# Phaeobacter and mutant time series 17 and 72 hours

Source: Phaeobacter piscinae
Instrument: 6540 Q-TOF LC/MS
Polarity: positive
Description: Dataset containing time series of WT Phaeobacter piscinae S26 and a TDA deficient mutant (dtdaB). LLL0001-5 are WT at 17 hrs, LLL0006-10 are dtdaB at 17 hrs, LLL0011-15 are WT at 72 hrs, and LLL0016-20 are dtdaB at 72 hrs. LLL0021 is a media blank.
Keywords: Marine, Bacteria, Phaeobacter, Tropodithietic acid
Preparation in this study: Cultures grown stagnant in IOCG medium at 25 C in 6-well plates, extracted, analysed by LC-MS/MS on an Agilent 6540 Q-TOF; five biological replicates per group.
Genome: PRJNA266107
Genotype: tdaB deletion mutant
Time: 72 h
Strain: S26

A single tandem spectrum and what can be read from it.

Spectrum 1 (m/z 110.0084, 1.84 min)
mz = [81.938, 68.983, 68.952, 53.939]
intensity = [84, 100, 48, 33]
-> Reads as inorganic or metal-containing ion. (p = 0.80)
